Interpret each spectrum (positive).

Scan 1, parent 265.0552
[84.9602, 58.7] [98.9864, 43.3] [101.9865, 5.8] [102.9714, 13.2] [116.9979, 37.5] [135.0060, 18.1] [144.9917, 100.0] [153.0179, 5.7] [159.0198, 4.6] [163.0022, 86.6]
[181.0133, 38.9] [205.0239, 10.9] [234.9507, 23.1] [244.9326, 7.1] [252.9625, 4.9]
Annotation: Probably not a sample metabolite as such: calcium adduct ion, CaC6H18O7Na+. Observed at 0.9 min.

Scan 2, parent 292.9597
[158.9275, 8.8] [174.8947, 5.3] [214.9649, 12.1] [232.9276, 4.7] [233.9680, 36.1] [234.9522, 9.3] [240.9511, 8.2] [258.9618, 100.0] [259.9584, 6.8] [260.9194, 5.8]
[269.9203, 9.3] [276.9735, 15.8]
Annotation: Reads as inorganic or metal-containing ion. Observed at 1.0 min.

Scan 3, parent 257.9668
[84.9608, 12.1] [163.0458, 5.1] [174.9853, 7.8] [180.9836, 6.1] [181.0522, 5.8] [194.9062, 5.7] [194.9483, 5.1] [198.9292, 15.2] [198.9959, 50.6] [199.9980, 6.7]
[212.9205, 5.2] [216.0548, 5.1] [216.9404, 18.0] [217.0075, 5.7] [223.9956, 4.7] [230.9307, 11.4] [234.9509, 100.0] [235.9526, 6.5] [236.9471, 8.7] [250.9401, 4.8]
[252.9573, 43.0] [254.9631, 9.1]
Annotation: Reads as inorganic or metal-containing ion. Observed at 1.2 min.

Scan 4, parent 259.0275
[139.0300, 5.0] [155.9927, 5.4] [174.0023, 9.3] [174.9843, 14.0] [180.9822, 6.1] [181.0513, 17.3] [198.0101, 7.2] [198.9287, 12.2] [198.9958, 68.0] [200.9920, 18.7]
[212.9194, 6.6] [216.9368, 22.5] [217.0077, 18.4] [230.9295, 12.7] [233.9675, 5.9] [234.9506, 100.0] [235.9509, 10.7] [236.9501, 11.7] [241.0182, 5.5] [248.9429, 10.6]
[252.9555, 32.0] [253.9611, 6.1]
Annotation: Reads as inorganic or metal-containing ion. Observed at 0.9 min.

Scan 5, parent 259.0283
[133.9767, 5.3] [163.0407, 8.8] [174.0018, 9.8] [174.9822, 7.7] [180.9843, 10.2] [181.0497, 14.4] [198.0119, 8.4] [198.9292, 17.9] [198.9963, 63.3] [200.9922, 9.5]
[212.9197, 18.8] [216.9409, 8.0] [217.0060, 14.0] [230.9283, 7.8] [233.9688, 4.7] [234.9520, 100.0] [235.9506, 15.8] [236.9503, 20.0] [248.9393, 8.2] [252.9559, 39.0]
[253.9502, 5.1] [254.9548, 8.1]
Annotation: Reads as inorganic or metal-containing ion. This scan alone may not settle the call. Observed at 0.9 min.

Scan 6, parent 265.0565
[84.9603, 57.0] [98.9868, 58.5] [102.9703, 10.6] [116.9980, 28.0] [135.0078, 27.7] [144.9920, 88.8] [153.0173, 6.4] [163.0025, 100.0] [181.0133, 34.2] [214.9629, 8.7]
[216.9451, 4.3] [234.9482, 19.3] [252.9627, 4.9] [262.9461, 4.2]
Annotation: Probably not a sample metabolite as such: calcium adduct ion, CaC6H18O7Na+. Observed at 0.9 min.

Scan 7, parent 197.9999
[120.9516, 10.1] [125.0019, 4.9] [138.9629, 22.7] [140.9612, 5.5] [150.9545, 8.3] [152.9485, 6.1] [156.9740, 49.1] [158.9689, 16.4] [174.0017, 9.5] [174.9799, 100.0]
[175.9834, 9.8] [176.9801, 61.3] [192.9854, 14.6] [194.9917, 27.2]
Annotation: Reads as inorganic or metal-containing ion. Observed at 1.4 min.

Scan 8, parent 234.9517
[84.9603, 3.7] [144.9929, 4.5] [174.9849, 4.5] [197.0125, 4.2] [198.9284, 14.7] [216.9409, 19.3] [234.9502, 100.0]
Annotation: Reads as inorganic or metal-containing ion. Observed at 1.1 min.

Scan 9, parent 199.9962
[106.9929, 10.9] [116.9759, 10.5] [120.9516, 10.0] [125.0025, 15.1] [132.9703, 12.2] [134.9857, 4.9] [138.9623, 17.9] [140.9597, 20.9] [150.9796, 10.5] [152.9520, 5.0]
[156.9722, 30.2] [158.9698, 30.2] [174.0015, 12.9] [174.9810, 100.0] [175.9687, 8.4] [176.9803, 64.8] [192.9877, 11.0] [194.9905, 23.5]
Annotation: Reads as inorganic or metal-containing ion. Observed at 1.2 min.

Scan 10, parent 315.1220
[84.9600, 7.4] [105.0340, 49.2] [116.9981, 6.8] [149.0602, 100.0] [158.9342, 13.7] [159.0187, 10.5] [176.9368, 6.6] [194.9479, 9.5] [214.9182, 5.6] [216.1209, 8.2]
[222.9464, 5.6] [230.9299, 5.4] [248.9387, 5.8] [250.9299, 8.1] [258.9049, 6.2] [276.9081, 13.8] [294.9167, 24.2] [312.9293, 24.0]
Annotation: Likely Diethylene glycol dibenzoate, O=C(OCCOCCOC(=O)c1ccccc1)c1ccccc1 (C18H18O5, [M+H]+). Observed at 1.6 min.
Peak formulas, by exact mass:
149.0602 C9H9O2+ (*CCOC(=O)c1ccccc1)
105.0340 C7H5O+ benzoyl
Ranked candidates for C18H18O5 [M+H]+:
71% Diethylene glycol dibenzoate, O=C(OCCOCCOC(=O)c1ccccc1)c1ccccc1
29% not listed

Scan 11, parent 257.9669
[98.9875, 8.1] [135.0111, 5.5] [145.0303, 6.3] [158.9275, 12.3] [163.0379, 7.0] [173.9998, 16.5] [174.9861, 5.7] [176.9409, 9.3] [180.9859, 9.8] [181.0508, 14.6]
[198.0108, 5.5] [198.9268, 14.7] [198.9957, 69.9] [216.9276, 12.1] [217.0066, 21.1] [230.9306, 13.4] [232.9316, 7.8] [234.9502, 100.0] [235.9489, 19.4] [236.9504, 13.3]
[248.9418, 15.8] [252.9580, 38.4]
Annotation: Reads as inorganic or metal-containing ion. Observed at 1.2 min.

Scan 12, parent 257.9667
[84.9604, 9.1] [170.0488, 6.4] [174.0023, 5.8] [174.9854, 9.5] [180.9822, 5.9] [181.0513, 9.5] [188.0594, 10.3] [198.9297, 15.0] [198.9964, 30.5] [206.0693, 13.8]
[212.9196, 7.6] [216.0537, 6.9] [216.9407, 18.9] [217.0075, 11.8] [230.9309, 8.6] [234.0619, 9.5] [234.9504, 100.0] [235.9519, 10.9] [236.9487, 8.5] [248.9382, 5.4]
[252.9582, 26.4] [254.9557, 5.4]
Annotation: Reads as inorganic or metal-containing ion. Observed at 1.0 min.

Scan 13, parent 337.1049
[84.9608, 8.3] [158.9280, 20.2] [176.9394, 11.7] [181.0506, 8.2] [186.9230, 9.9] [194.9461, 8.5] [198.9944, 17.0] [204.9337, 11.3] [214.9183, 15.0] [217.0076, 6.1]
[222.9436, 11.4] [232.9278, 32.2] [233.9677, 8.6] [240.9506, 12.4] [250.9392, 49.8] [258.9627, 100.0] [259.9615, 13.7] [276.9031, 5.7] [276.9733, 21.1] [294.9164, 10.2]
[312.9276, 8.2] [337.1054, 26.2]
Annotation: Ion formula C18H18NaO5+; adduct and structure open. Another ion of the same compound would help confirm this. Much of the strong signal is not assigned to this ion. Observed at 1.1 min.

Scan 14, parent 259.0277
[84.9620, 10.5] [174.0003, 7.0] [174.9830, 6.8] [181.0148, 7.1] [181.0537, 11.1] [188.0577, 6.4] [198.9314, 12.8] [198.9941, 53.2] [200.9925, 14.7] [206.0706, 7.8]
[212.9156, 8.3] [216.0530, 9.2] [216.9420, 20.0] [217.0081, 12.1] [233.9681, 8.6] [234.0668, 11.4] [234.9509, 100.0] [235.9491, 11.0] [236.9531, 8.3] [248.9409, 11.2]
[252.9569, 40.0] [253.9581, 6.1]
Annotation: Reads as inorganic or metal-containing ion. Observed at 1.1 min.

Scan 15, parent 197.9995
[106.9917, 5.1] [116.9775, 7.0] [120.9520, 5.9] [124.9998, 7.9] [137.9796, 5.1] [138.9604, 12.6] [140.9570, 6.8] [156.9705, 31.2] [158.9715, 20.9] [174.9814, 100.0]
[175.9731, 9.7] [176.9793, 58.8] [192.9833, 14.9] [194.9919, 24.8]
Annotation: Reads as inorganic or metal-containing ion. Observed at 1.4 min.

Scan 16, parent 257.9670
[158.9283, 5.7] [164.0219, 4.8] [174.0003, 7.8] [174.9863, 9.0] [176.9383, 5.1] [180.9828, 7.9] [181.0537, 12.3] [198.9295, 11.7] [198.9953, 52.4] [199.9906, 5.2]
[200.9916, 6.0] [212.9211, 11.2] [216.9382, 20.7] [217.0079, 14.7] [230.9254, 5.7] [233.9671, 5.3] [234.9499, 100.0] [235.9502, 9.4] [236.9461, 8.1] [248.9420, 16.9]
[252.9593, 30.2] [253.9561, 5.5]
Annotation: Reads as inorganic or metal-containing ion. Observed at 0.9 min.

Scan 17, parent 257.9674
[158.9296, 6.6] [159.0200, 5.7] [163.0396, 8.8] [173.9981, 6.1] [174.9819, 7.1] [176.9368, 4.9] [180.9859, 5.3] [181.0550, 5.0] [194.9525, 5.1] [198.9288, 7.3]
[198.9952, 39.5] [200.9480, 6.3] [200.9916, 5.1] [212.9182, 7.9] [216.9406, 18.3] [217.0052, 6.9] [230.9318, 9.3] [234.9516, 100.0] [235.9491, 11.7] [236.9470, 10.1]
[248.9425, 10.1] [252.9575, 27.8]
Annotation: Reads as inorganic or metal-containing ion. Observed at 0.9 min.

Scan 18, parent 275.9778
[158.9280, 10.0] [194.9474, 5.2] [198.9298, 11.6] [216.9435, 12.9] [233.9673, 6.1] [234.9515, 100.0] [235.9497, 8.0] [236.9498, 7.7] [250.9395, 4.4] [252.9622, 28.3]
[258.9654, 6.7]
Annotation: Reads as inorganic or metal-containing ion. Observed at 1.3 min.

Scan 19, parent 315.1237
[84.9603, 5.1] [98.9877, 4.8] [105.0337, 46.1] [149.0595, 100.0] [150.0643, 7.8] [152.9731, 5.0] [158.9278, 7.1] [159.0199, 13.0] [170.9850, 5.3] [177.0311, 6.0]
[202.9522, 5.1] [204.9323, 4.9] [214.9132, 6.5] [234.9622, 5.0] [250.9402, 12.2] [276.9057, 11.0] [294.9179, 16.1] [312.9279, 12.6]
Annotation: Likely Diethylene glycol dibenzoate, O=C(OCCOCCOC(=O)c1ccccc1)c1ccccc1 (C18H18O5, [M+H]+). Observed at 0.8 min.
Peak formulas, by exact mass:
149.0595 C9H9O2+ (*CCOC(=O)c1ccccc1)
105.0337 C7H5O+ benzoyl
Ranked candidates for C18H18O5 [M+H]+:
71% Diethylene glycol dibenzoate, O=C(OCCOCCOC(=O)c1ccccc1)c1ccccc1
29% not listed

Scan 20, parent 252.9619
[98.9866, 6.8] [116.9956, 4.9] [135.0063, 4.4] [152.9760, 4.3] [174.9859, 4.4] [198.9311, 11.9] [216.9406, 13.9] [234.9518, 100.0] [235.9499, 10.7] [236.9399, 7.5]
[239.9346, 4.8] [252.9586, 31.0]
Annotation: Reads as inorganic or metal-containing ion. Observed at 1.0 min.

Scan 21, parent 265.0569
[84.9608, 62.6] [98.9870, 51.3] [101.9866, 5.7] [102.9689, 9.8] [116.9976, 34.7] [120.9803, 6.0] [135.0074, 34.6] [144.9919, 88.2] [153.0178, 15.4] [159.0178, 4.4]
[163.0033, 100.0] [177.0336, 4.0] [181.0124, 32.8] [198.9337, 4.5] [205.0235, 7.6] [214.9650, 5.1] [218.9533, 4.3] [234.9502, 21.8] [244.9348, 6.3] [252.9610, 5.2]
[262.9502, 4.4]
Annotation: Probably not a sample metabolite as such: calcium adduct ion, CaC6H18O7Na+. This scan alone may not settle the call. Observed at 1.5 min.

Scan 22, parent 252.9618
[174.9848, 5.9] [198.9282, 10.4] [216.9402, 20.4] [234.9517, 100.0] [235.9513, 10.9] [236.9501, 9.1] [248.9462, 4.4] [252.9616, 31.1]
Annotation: Reads as inorganic or metal-containing ion. Observed at 1.5 min.

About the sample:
MS platform: impact
Run details: method: C18 RP-UHPLC, positive mode, Bruker Maxis Impact; run type: blank
Project: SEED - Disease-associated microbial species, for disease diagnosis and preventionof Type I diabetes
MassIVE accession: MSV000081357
